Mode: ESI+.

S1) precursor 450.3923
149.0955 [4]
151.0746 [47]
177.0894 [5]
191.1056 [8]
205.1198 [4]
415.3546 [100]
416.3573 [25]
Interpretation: Likely formula C28H48O3 ([M+NH4]+, ion C28H52NO3+). Class: Prenol lipids. Estimated probability 0.88. RT = 15.6 min.
Peaks:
  415.3546 C28H47O2+ (H2O + NH3 lost)
  205.1198 C13H17O2+
  191.1056 C12H15O2+
  177.0894 C11H13O2+
  151.0746 C9H11O2+
  149.0955 C10H13O+

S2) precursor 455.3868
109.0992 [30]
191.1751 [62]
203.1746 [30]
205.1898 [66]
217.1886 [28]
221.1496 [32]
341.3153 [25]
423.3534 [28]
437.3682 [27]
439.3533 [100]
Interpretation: Formula candidates: C26H51N2O4+ 0.16. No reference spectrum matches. RT = 15.9 min

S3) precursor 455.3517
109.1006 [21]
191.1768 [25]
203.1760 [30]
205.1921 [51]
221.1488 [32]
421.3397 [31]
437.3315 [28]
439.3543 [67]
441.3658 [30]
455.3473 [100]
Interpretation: Ion formula C30H47O3+; adduct and structure open. RT = 15.5 min

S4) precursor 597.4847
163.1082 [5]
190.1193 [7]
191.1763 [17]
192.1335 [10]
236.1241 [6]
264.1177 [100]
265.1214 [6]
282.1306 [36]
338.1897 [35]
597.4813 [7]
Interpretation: Tentative composition C34H65N2O6+. Some main peaks are unassigned, so the spectrum may be mixed. RT = 16.0 min

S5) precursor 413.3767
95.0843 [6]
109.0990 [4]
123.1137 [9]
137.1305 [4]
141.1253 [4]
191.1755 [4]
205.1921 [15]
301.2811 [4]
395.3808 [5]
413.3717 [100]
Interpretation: Tentative composition C29H49O+. RT = 16.2 min

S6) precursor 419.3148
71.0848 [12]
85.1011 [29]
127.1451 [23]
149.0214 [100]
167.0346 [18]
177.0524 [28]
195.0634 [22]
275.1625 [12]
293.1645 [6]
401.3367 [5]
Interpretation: Likely formula C26H42O4 ([M+H]+, ion C26H43O4+). Estimated probability 0.82. RT = 15.5 min.
Peaks:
  275.1625 C17H23O3+
  195.0634 C10H11O4+
  177.0524 C10H9O3+
  167.0346 C8H7O4+
  149.0214 C8H5O3+
  85.1011 C6H13+
  71.0848 C5H11+

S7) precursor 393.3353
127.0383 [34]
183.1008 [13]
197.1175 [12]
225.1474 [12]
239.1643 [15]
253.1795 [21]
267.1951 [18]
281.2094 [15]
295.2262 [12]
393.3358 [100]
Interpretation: Tentative composition C25H45O3+. This scan alone may not settle the call. Estimated probability 0.85. RT = 15.6 min.
Peaks:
  393.3358 C25H45O3+ (precursor)
  295.2262 C18H31O3+ (C7H14 lost)
  281.2094 C17H29O3+
  267.1951 C16H27O3+
  253.1795 C15H25O3+
  239.1643 C14H23O3+
  225.1474 C13H21O3+
  197.1175 C11H17O3+
  183.1008 C10H15O3+
  127.0383 C6H7O3+

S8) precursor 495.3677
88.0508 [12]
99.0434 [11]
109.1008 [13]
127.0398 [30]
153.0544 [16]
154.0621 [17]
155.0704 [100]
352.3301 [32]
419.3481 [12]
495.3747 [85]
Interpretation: Formula candidates: C29H51O6+ 0.82. If right, neutral C29H50O6, [M+H]+. Assuming C29H51O6+: assigned ions: 419.3481 C27H47O3+, 155.0704 C8H11O3+, 153.0544 C8H9O3+, 127.0398 C6H7O3+, 109.1008 C8H13+, 99.0434 C5H7O2+. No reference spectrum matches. RT = 15.7 min

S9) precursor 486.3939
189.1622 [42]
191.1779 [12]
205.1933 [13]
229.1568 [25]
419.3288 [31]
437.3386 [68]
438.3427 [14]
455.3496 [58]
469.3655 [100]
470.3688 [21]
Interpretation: Tentative composition C31H52NO3+. Another ion of the same compound would help confirm this. Estimated probability 0.65. RT = 15.5 min.
Peaks:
  469.3655 C31H49O3+ (NH3 lost)
  455.3496 C30H47O3+ (CH5N lost)
  437.3386 C30H45O2+ (CH7NO lost)
  419.3288 C30H43O+ (CH9NO2 lost)
  229.1568 C16H21O+

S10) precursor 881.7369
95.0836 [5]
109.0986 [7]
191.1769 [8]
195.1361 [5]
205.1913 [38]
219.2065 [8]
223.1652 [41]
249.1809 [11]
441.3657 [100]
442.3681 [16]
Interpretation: Tentative composition C60H97O4+. This scan alone may not settle the call. Some main peaks are unassigned, so the spectrum may be mixed. RT = 16.1 min

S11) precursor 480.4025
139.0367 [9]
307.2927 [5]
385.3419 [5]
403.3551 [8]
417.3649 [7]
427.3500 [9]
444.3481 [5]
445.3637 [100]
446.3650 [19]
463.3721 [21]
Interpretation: Likely formula C29H50O4 ([M+NH4]+, ion C29H54NO4+). This scan alone may not settle the call. Estimated probability 0.85. RT = 15.6 min.
Peaks:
  463.3721 C29H51O4+ (NH3 lost)
  445.3637 C29H49O3+ (H2O + NH3 lost)
  403.3551 C27H47O2+ (C2H7NO2 lost)
  385.3419 C27H45O+ (C2H9NO3 lost)

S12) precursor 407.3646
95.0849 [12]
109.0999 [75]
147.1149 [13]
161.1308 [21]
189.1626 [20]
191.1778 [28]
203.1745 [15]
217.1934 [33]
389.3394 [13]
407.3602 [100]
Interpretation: Formula candidates: C25H47N2O2+ 0.70; C30H47+ 0.27. If right, neutral C25H46N2O2, [M+H]+. Assuming C25H47N2O2+: fragment formulas: 147.1149 C11H15+, 109.0999 C8H13+, 95.0849 C7H11+. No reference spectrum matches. RT = 15.8 min

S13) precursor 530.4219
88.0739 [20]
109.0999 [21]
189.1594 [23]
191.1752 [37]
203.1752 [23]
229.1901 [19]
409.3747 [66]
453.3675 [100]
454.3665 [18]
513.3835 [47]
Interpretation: Tentative composition C33H56NO4+. RT = 16.1 min

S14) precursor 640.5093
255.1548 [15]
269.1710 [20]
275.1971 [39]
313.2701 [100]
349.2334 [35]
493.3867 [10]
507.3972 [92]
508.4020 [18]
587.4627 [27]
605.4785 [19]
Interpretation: Tentative composition C37H70NO7+. RT = 15.6 min.
Peaks:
  605.4785 C37H65O6+ (H2O + NH3 lost)
  587.4627 C37H63O5+ (2 H2O + NH3 lost)
  493.3867 C30H53O5+
  349.2334 C21H33O4+
  313.2701 C19H37O3+
  275.1971 C18H27O2+
  269.1710 C15H25O4+

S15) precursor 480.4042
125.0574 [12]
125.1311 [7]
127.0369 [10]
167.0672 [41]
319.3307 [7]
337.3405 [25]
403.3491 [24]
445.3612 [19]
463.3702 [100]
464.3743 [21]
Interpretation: Tentative composition C29H54NO4+. This scan alone may not settle the call. Some main peaks are unassigned, so the spectrum may be mixed. RT = 16.1 min

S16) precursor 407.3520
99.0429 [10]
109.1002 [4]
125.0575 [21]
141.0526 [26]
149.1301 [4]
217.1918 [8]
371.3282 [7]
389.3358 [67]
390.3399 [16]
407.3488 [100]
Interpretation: Ion formula C26H47O3+; adduct and structure open. This scan alone may not settle the call. RT = 15.5 min

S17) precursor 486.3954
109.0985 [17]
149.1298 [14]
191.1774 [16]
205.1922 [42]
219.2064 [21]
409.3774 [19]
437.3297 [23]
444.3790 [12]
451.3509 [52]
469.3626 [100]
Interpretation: Tentative composition C31H52NO3+. Estimated probability 0.59. RT = 16.0 min.
Peaks:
  469.3626 C31H49O3+ (NH3 lost)
  451.3509 C31H47O2+ (H2O + NH3 lost)
  444.3790 C29H50NO2+ (C2H2O lost)
  409.3774 C30H49+ (CH3NO3 lost)

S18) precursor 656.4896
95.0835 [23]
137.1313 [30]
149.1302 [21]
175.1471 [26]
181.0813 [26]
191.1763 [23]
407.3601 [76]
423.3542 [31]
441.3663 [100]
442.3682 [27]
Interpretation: Tentative composition C40H66NO6+. Some main peaks are unassigned, so the spectrum may be mixed. RT = 16.0 min

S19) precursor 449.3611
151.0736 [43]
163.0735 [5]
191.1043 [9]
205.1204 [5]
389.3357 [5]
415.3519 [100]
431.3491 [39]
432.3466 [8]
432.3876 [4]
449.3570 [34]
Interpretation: Tentative composition C28H49O4+. This scan alone may not settle the call. RT = 15.6 min

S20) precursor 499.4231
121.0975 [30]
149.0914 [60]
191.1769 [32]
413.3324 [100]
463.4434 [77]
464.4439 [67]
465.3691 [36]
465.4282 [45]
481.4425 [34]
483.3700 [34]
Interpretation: Tentative composition C32H55N2O2+. This scan alone may not settle the call. RT = 15.9 min

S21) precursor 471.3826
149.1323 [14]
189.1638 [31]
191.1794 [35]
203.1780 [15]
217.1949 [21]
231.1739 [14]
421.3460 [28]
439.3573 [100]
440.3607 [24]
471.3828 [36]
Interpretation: Likely formula C31H50O3 ([M+H]+, ion C31H51O3+). Estimated probability 0.72. RT = 15.5 min.
Peaks:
  471.3828 C31H51O3+ (precursor)
  439.3573 C30H47O2+ (CH4O lost)
  421.3460 C30H45O+ (CH6O2 lost)
  231.1739 C16H23O+

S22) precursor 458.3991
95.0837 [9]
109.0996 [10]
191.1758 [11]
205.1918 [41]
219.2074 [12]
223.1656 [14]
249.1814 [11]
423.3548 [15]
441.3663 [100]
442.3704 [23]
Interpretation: Likely formula C30H48O2 ([M+NH4]+, ion C30H52NO2+). RT = 16.1 min

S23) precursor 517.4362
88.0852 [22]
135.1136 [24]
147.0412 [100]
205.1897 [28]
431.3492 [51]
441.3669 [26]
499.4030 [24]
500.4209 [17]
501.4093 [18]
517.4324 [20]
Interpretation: Fragments with one fitting formula: 88.0852 C3H10N3+. No confident formula. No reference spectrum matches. RT = 16.2 min

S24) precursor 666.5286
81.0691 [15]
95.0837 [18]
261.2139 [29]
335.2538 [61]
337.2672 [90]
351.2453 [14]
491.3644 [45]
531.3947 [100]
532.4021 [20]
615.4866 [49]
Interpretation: Tentative composition C39H72NO7+. This scan alone may not settle the call. Some main peaks are unassigned, so the spectrum may be mixed. RT = 16.2 min

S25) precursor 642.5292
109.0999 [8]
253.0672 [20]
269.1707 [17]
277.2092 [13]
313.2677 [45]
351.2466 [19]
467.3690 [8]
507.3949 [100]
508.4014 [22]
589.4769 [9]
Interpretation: Tentative composition C37H72NO7+. This scan alone may not settle the call. Some main peaks are unassigned, so the spectrum may be mixed. RT = 16.1 min

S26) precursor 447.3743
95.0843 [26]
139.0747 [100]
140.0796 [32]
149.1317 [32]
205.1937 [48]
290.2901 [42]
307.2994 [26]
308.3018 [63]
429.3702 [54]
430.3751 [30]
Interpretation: No confident formula. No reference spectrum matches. RT = 15.7 min

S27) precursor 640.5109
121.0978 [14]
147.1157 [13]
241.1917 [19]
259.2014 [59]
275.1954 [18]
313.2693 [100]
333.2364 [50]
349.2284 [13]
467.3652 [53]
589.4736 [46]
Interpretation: No confident formula. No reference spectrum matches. RT = 16.3 min

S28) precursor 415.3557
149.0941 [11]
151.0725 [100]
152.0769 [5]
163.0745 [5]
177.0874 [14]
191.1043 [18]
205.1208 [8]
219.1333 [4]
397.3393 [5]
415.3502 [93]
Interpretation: Formula candidates: C23H47N2O4+ 0.22. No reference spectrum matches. RT = 16.1 min

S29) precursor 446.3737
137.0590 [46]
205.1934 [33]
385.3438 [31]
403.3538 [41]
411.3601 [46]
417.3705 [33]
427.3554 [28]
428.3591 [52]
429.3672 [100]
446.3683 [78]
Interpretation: Mass differences fit H2O to 428.3591. Formula candidates: C27H48N3O2+ 0.24. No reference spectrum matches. RT = 15.5 min

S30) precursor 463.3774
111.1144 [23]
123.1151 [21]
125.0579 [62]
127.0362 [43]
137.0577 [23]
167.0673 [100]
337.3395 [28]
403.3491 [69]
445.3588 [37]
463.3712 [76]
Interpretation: No confident formula. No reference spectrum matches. RT = 16.1 min

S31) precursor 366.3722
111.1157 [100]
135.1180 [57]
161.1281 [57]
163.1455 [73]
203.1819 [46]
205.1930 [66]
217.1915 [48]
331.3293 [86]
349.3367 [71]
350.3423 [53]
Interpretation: Fragments with one fitting formula: 135.1180 C10H15+, 111.1157 C8H15+. No confident formula. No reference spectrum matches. RT = 15.9 min

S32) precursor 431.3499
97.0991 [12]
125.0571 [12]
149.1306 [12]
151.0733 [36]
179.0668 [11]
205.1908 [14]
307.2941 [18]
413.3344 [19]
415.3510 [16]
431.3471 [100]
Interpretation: Likely formula C26H48O3 ([M+Na]+, ion C26H48NaO3+). Another ion of the same compound would help confirm this. Estimated probability 0.86. RT = 15.9 min.
Peaks:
  431.3471 C26H48NaO3+ (precursor)
  413.3344 C26H46NaO2+ (H2O lost)
  307.2941 C19H40NaO+
  179.0668 C8H12NaO3+
  125.0571 C5H10NaO2+
  97.0991 C7H13+

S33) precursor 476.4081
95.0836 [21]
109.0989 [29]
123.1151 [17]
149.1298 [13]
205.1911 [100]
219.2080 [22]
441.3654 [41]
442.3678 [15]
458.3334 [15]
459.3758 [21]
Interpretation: Tentative composition C30H54NO3+. Another ion of the same compound would help confirm this. Some main peaks are unassigned, so the spectrum may be mixed. RT = 16.2 min

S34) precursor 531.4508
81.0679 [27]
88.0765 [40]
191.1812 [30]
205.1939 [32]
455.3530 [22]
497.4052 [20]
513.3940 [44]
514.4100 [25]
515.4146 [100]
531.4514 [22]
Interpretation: Fragments with one fitting formula: 88.0765 C4H10NO+. No confident formula. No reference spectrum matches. RT = 15.7 min

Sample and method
Sample origin: Euphorbia platyclada
Instrument: Maxis II q-TOF
Preparation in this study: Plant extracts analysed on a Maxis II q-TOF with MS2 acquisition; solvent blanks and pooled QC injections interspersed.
Study: Various plant parts
Tags: Euphorbia, LC-MS
MassIVE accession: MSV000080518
